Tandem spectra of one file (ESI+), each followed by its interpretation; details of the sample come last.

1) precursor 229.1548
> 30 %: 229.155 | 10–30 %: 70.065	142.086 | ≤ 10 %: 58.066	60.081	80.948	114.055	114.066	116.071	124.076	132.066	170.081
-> [M]+ of C11H21N2O3, probably Tmap, CC(C(=O)N1CCCC1C(=O)[O-])[N+](C)(C)C. Class: Carboxylic acids and derivatives. Eluted at 0.3 min.
Possible structures for C11H20N2O3 [M]+ (probability): Tmap, CC(C(=O)N1CCCC1C(=O)[O-])[N+](C)(C)C: 0.70; other: 0.30
Peak assignments: 58.066 = C3H8N+; 60.081 = C3H10N+ protonated trimethylamine; 70.065 = C4H8N+ pyrrolinium (proline/pyrrolidine immonium); 114.055 = C5H8NO2+; 116.071 = C5H10NO2+; 124.076 = C7H10NO+; 132.066 = C5H10NO3+ (loss of C6H11N); 142.086 = C7H12NO2+ (loss of C4H9NO); 170.081 = C8H12NO3+ (loss of C3H9N); 229.155 = precursor

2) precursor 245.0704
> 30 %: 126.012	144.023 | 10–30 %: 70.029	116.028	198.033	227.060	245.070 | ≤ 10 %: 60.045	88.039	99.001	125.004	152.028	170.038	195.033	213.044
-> Tentatively CON=C(C(=O)NCCO)c1csc(N)n1 (C8H12N4O3S, [M+H]+). Eluted at 0.4 min.
Possible structures for C8H12N4O3S [M+H]+ (probability): CON=C(C(=O)NCCO)c1csc(N)n1: 0.51; other: 0.49
Peak assignments: 70.029 = C3H4NO+; 88.039 = C3H6NO2+; 116.028 = C3H6N3S+; 126.012 = C4H4N3S+; 144.023 = C4H6N3OS+; 195.033 = C7H7N4OS+ (loss of CH6O2); 198.033 = C7H8N3O2S+ (loss of CH5NO); 227.060 = C8H11N4O2S+ (loss of H2O); 245.070 = precursor

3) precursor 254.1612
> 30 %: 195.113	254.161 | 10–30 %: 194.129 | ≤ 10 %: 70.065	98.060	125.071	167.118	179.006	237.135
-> Tentatively Verpacamide A, NC(N)=NCCCC1NC(=O)C2CCCN2C1=O or a related isomer (C11H19N5O2, [M+H]+). Eluted at 0.5 min.
Possible structures for C11H19N5O2 [M+H]+ (probability): Verpacamide A, NC(N)=NCCCC1NC(=O)C2CCCN2C1=O: 0.60; other: 0.40
Peak assignments: 167.118 = C9H15N2O+ (loss of C2H5N3O); 194.129 = C10H16N3O+ (loss of CH4N2O); 195.113 = C10H15N2O2+ (loss of CH5N3); 237.135 = C11H17N4O2+ (loss of NH3); 254.161 = precursor

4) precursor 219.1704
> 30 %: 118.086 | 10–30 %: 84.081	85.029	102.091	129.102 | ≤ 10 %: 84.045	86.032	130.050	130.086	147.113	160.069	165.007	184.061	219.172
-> Tentative composition C10H23N2O3+. The call may need more than this one scan. Eluted at 0.4 min.
Possible structures for C10H22N2O3 [M+H]+ (probability): CCC(O)CNCCCCC(N)C(=O)O (in silico): 0.04; 6-amino-2-(4-hydroxybutylamino)hexanoic acid, NCCCCC(NCCCCO)C(=O)O: 0.03; 6-amino-2-(2-hydroxybutylamino)hexanoic acid, CCC(O)CNC(CCCCN)C(=O)O: 0.03; other: 0.90
Peak assignments: 84.045 = C4H6NO+; 84.081 = C5H10N+; 85.029 = C4H5O2+; 102.091 = C5H12NO+; 118.086 = C5H12NO2+; 129.102 = C6H13N2O+ (loss of C4H10O2); 130.086 = C6H12NO2+ (loss of C4H11NO); 147.113 = C6H15N2O2+ (loss of C4H8O); 219.172 = precursor

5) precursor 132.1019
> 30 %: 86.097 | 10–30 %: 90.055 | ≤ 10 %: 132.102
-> Tentatively Leucine, CC(C)CC(N)C(=O)O or a related isomer (C6H13NO2, [M+H]+). Class: Carboxylic acids and derivatives. Eluted at 0.4 min.
Possible structures for C6H13NO2 [M+H]+ (probability): Leucine, CC(C)CC(N)C(=O)O: 0.55; Isoleucine, CCC(C)C(N)C(=O)O: 0.06; other: 0.39
Peak assignments: 86.097 = C5H12N+ (loss of CH2O2); 90.055 = C3H8NO2+ (loss of C3H6); 132.102 = precursor

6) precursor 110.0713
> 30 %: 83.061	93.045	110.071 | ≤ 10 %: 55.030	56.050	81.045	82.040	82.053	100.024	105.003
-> Likely formula C5H7N3 ([M+H]+, ion C5H8N3+). Eluted at 0.4 min.
Possible structures for C5H7N3 [M+H]+ (probability): 2-(1H-imidazol-5-yl)ethenamine, NC=Cc1cnc[nH]1: 0.07; 3,4-diaminopyridine, N=c1cc[nH]cc1N: 0.04; other: 0.89
Peak assignments: 55.030 = C2H3N2+ (loss of C3H5N); 56.050 = C3H6N+ (loss of C2H2N2); 81.045 = C4H5N2+ (loss of CH3N); 82.040 = C3H4N3+ (loss of C2H4); 83.061 = C4H7N2+ (loss of HCN); 93.045 = C5H5N2+ (loss of NH3); 110.071 = precursor

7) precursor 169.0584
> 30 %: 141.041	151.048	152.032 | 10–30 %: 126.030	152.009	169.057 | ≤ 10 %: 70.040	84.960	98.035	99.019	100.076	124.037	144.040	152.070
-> [M+Na]+ of C5H10N2O3, probably Glutamine, NC(=O)CCC(N)C(=O)O. Class: Carboxylic acids and derivatives. Eluted at 0.3 min.
Possible structures for C5H10N2O3 [M+Na]+ (probability): Glutamine, NC(=O)CCC(N)C(=O)O: 0.84; other: 0.16
Peak assignments: 100.076 = C5H10NO+ (loss of NNaO2); 124.037 = C4H7NNaO2+ (loss of CH3NO); 151.048 = C5H8N2NaO2+ (loss of H2O); 152.032 = C5H7NNaO3+ (loss of NH3); 169.057 = precursor

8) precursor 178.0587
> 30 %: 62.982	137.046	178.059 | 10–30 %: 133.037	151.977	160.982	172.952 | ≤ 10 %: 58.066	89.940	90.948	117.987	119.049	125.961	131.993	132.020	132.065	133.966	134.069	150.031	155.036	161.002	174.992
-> Tentative composition C6H9N3NaO2+. Another ion of the same compound would help confirm this. Eluted at 0.4 min.

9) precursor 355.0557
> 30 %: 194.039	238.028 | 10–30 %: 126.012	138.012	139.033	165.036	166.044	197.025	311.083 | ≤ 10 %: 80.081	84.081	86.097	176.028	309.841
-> Low-mass fragments fit 86.097 C5H12N+, 84.081 C5H10N+. Formula: undetermined. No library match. Eluted at 0.5 min.

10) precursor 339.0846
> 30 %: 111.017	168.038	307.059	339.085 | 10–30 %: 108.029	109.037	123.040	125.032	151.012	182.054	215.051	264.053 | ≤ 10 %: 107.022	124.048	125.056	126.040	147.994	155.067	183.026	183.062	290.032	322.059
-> Neutral losses: CH4O to 307.059, C2H5NO2 to 264.053. Formula: undetermined. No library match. Eluted at 0.5 min.

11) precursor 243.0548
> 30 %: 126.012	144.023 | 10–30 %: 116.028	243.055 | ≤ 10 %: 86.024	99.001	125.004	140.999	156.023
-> Tentatively CON=C(C(=O)NCC=O)c1csc(N)n1 (C8H10N4O3S, [M+H]+). Class: Azoles. Eluted at 0.5 min.
Possible structures for C8H10N4O3S [M+H]+ (probability): CON=C(C(=O)NCC=O)c1csc(N)n1: 0.62; other: 0.38
Peak assignments: 86.024 = C3H4NO2+; 99.001 = C3H3N2S+; 116.028 = C3H6N3S+; 126.012 = C4H4N3S+; 144.023 = C4H6N3OS+ (loss of C4H5NO2); 156.023 = C5H6N3OS+ (loss of C3H5NO2); 243.055 = precursor

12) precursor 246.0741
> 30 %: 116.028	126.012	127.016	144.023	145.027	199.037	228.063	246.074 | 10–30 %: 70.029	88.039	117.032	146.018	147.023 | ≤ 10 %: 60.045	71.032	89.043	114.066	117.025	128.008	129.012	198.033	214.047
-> Tentative composition C8H13N4O3S+. What was isolated is the M+1 isotope of that ion. Eluted at 0.5 min.

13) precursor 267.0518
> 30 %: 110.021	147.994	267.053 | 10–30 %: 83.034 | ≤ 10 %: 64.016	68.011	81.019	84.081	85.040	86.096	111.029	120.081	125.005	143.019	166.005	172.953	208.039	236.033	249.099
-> Tentative composition C8H12N4NaO3S+. Another ion of the same compound would help confirm this. Eluted at 0.5 min.
Peak assignments: 68.011 = CH3NNaO+; 84.081 = C5H10N+; 110.021 = C3H5NNaO2+; 147.994 = C4H3N3NaS+; 267.053 = precursor

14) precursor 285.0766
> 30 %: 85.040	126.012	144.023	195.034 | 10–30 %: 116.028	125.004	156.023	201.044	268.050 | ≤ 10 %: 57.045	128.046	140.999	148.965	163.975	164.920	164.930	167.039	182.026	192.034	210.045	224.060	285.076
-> Tentative composition C9H13N6O3S+. Eluted at 0.4 min.
Peak assignments: 85.040 = C3H5N2O+; 116.028 = C3H6N3S+; 125.004 = C4H3N3S+•; 126.012 = C4H4N3S+; 128.046 = C4H6N3O2+; 144.023 = C4H6N3OS+; 156.023 = C5H6N3OS+; 192.034 = C7H6N5S+ (loss of C2H7NO3); 195.034 = C7H7N4OS+ (loss of C2H6N2O2); 201.044 = C6H9N4O2S+ (loss of C3H4N2O); 224.060 = C8H10N5OS+ (loss of CH3NO2); 268.050 = C9H10N5O3S+ (loss of NH3); 285.076 = precursor

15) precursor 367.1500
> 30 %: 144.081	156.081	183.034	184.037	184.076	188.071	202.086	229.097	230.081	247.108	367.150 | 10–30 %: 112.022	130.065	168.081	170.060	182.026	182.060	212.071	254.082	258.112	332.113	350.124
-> Neutral losses: NH3 to 350.124, H2O + NH3 to 332.113. Low-mass fragments fit 156.081 C11H10N+, 144.081 C10H10N+, 130.065 C9H8N+. Often a marker: 130.065 (indole methylene); isomers are possible. Formula: undetermined. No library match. Eluted at 0.5 min.

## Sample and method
Species: Homo sapiens
Acquired on: Q Exactive
Preparation in this study: Positive mode LC-MS/MS on Q Exactive with C8, C18 or polar C18 columns.
Study design: Plasma and cerebrospinal fluid from people with HIV-associated neurocognitive disorder were analysed on a Q Exactive with three different LC columns (C8, C18, polar C18). The design is a column comparison test rather than a biological comparison.
Run details: method: positive mode, polar C18 column, Q Exactive
Title: HIV-Associated Neurocognitive Disorder Column Test
